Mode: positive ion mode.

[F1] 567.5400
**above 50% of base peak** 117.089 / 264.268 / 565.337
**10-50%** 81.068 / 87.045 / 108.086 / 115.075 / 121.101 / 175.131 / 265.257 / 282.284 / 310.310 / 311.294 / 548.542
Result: Fragments with one fitting formula: 121.101 C9H13+, 115.075 C6H11O2+. No confident formula. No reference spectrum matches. Eluted at 546 s.

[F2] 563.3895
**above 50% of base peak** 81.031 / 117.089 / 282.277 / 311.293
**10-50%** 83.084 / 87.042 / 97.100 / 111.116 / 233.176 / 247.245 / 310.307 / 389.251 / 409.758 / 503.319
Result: Fragments with one fitting formula: 111.116 C8H15+. No confident formula. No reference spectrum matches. Eluted at 536 s.

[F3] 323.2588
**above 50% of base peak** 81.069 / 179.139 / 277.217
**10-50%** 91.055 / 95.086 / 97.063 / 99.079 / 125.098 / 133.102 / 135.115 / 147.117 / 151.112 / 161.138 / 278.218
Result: Ion formula probably C20H35O3+. Some main peaks are unassigned, so the spectrum may be mixed. Eluted at 411 s.

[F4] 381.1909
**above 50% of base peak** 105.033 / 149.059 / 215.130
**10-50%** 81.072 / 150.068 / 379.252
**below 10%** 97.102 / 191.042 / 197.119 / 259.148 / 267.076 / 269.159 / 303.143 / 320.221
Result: C20H29O7+; most likely C20H28O7 as [M+H]+. No structure assigned. Eluted at 259 s.
Chance of each structure for C20H28O7 [M+H]+: C#CCOCCOCCOCCOCCOCCOC(=O)c1ccccc1 (0.39); none of these (0.61)
Annotated peaks: 303.143 C14H23O7+ (C6H6 lost); 150.068 C9H10O2+•; 149.059 C9H9O2+; 105.033 C7H5O+; 97.102 C7H13+

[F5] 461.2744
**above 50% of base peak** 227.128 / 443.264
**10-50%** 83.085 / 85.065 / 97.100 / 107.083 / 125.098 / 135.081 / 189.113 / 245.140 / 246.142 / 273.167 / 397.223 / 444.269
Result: The ion is C23H41O9+. A better scan would help confirm this. Eluted at 271 s.

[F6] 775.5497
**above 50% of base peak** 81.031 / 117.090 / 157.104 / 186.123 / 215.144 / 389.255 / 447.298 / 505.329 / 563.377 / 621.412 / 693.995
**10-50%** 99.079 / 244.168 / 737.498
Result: No confident formula. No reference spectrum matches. Eluted at 507 s.

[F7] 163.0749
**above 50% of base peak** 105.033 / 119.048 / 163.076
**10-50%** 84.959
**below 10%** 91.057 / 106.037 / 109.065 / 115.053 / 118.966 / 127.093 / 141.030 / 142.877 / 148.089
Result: The ion is C10H11O2+. A better scan would help confirm this. Eluted at 304 s.

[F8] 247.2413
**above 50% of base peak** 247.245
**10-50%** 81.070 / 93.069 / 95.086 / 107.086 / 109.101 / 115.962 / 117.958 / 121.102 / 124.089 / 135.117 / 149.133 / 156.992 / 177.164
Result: Fragments with one fitting formula: 149.133 C11H17+, 135.117 C10H15+, 109.101 C8H13+, 95.086 C7H11+, 81.070 C6H9+. No confident formula. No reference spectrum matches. Eluted at 417 s.

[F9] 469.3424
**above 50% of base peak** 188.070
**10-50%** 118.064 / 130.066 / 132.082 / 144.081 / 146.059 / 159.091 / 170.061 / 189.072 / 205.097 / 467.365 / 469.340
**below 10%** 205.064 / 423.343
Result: Likely the lipid FA 18:1 amide of tryptophan (C29H44N2O3, [M+H]+). Eluted at 423 s.
Annotated peaks: 469.340 precursor; 205.097 C11H13N2O2+; 205.064 C15H9O+; 188.070 C11H10NO2+; 159.091 C10H11N2+; 146.059 C9H8NO+; 144.081 C10H10N+; 118.064 C8H8N+

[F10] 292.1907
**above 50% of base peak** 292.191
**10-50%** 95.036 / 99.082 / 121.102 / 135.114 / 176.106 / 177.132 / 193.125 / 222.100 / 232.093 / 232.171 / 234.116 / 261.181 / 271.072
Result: C17H26NO3+; most likely C17H25NO3 as [M+H]+. No structure assigned. Eluted at 267 s.

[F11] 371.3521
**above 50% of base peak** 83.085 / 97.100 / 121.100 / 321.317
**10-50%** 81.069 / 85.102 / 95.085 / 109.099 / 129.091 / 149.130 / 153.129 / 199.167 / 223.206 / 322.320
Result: Fragments with one fitting formula: 129.091 C7H13O2+, 95.085 C7H11+, 83.085 C6H11+. No confident formula. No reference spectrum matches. Eluted at 495 s.

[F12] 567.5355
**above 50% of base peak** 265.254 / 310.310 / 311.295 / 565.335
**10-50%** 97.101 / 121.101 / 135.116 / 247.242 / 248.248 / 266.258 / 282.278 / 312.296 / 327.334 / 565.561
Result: Ion formula probably C36H71O4+. Eluted at 515 s.

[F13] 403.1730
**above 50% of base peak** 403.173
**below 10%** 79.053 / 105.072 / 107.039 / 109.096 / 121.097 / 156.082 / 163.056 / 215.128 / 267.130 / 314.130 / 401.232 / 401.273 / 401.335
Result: Ion formula probably C20H28NaO7+. Eluted at 260 s.

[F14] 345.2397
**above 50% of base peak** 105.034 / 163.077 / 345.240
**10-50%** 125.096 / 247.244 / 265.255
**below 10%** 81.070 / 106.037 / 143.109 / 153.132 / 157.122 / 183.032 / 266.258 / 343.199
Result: Ion formula probably C20H34NaO3+. This ion alone may not settle the call. Eluted at 410 s.

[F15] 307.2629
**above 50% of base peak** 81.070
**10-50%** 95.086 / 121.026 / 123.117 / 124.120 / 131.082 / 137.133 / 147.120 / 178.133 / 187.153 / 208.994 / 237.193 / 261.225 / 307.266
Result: Tentatively the lipid FA 18:3 ethyl ester (C20H34O2, [M+H]+). Eluted at 395 s.

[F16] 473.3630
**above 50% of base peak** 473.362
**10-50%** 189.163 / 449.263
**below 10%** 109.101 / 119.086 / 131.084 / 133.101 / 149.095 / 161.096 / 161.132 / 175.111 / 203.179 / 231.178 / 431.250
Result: The ion is C30H49O4+. Eluted at 278 s.

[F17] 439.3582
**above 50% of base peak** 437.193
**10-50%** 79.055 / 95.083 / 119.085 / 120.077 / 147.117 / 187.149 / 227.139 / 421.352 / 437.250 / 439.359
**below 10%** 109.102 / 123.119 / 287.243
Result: Fragments with one fitting formula: 147.117 C11H15+. No confident formula. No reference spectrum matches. Eluted at 268 s.

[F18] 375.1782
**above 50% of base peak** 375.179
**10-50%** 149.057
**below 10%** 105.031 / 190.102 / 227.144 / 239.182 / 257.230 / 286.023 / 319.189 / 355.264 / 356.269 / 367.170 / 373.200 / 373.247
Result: Ion formula probably C19H28NaO6+. Eluted at 249 s.

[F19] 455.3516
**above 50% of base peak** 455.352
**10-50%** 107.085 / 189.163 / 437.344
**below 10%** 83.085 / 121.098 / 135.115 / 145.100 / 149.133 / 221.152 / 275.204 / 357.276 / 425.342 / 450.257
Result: The ion is C30H47O3+. Eluted at 278 s.

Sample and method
Organism or sample type: Homo sapiens
Acquired on: maXis
Extract: 90% EtOH
Material: stool
Clinical group: vaginal birth
Treatment: antibiotic use within <1 month
Dataset: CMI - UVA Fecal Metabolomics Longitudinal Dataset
